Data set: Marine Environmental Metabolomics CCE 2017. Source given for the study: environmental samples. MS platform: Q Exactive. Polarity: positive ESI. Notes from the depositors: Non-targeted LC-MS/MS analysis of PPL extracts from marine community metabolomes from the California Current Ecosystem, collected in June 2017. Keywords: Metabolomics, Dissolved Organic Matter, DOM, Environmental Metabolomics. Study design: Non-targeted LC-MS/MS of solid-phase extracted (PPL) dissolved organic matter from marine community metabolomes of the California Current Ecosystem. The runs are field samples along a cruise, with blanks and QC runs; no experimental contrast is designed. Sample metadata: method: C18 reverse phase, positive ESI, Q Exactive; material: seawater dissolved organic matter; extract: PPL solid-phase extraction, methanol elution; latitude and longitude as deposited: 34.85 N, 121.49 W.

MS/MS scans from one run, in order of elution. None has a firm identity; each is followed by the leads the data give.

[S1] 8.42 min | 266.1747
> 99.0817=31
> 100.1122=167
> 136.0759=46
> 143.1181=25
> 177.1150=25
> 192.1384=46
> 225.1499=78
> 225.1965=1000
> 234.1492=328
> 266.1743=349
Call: By mass alone: 100.1122 C6H14N+.

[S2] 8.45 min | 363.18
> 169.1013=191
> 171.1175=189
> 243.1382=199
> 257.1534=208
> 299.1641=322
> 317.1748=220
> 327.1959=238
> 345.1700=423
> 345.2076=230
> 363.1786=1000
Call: By mass alone: 169.1013 C13H13+.

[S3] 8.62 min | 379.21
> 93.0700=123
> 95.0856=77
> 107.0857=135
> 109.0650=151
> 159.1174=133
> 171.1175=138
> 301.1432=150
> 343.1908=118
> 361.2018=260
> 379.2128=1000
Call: By mass alone: 159.1174 C12H15+, 109.0650 C7H9O+, 107.0857 C8H11+, 95.0856 C7H11+, 93.0700 C7H9+.

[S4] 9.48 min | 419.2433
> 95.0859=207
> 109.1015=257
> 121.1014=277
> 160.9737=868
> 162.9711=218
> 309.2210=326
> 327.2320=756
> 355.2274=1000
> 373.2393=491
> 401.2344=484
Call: By mass alone: 121.1014 C9H13+, 109.1015 C8H13+, 95.0859 C7H11+.

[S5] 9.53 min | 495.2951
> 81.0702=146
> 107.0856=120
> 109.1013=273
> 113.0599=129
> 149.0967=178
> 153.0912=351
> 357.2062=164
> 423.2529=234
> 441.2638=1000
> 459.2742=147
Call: By mass alone: 153.0912 C9H13O2+, 149.0967 C10H13O+, 113.0599 C6H9O2+, 109.1013 C8H13+, 107.0856 C8H11+, 81.0702 C6H9+.

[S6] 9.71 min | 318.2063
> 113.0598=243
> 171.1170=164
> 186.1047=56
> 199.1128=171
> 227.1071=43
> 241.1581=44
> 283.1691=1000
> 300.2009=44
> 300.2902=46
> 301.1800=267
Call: By mass alone: 113.0598 C6H9O2+.

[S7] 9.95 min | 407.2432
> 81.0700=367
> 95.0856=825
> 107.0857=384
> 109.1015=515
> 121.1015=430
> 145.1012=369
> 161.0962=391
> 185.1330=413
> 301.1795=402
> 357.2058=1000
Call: By mass alone: 121.1015 C9H13+, 109.1015 C8H13+, 107.0857 C8H11+, 95.0856 C7H11+, 81.0700 C6H9+.

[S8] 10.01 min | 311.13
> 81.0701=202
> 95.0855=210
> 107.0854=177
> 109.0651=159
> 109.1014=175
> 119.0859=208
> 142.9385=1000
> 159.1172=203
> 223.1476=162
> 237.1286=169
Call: By mass alone: 159.1172 C12H15+, 119.0859 C9H11+, 109.1014 C8H13+, 109.0651 C7H9O+, 107.0854 C8H11+, 95.0855 C7H11+, 81.0701 C6H9+.

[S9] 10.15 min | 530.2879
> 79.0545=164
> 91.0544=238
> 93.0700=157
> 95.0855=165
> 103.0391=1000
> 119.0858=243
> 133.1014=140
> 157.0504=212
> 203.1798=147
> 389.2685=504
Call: By mass alone: 133.1014 C10H13+, 119.0858 C9H11+, 103.0391 C4H7O3+, 95.0855 C7H11+, 93.0700 C7H9+, 91.0544 C7H7+, 79.0545 C6H7+.

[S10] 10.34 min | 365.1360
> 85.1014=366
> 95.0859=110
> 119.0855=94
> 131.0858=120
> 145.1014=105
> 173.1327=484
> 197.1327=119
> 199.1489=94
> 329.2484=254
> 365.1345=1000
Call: By mass alone: 173.1327 C13H17+, 131.0858 C10H11+, 119.0855 C9H11+, 95.0859 C7H11+, 85.1014 C6H13+.

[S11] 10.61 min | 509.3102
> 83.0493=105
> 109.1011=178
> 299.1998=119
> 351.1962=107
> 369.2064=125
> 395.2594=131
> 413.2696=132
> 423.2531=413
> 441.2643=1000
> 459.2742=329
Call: By mass alone: 109.1011 C8H13+, 83.0493 C5H7O+.

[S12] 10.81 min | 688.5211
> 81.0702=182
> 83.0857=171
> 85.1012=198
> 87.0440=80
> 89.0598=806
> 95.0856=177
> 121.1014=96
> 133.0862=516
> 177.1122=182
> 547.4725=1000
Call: By mass alone: 133.0862 C6H13O3+, 121.1014 C9H13+, 95.0856 C7H11+, 89.0598 C4H9O2+, 87.0440 C4H7O2+, 85.1012 C6H13+, 83.0857 C6H11+, 81.0702 C6H9+.

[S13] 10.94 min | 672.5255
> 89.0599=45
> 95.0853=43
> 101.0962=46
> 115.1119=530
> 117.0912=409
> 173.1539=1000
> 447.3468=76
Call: By mass alone: 173.1539 C10H21O2+, 117.0912 C6H13O2+, 115.1119 C7H15O+.

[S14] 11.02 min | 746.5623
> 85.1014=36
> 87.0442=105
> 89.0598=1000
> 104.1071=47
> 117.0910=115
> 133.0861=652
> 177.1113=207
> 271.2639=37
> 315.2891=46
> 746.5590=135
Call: By mass alone: 133.0861 C6H13O3+, 117.0910 C6H13O2+, 89.0598 C4H9O2+, 87.0442 C4H7O2+.

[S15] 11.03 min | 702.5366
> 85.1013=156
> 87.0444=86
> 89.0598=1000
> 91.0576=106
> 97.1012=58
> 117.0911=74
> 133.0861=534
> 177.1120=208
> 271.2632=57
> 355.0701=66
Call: By mass alone: 133.0861 C6H13O3+, 117.0911 C6H13O2+, 97.1012 C7H13+, 89.0598 C4H9O2+, 87.0444 C4H7O2+, 85.1013 C6H13+.

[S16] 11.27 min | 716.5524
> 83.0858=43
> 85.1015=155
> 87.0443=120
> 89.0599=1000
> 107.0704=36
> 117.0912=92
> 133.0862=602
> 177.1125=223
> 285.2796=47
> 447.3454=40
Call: By mass alone: 133.0862 C6H13O3+, 117.0912 C6H13O2+, 89.0599 C4H9O2+, 87.0443 C4H7O2+, 85.1015 C6H13+.

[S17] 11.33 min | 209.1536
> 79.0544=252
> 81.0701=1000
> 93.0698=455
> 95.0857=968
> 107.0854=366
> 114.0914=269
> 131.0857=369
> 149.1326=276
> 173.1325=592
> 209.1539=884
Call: By mass alone: 149.1326 C11H17+, 107.0854 C8H11+, 95.0857 C7H11+, 93.0698 C7H9+, 81.0701 C6H9+, 79.0544 C6H7+.

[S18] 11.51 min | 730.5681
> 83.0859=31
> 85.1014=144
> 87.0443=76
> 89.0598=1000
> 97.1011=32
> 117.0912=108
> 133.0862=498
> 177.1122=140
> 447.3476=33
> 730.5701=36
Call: By mass alone: 133.0862 C6H13O3+, 117.0912 C6H13O2+, 89.0598 C4H9O2+, 87.0443 C4H7O2+, 85.1014 C6H13+.

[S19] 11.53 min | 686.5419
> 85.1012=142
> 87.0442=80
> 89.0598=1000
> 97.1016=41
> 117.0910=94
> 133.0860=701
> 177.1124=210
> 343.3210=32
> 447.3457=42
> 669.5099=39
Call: By mass alone: 133.0860 C6H13O3+, 117.0910 C6H13O2+, 89.0598 C4H9O2+, 87.0442 C4H7O2+, 85.1012 C6H13+.
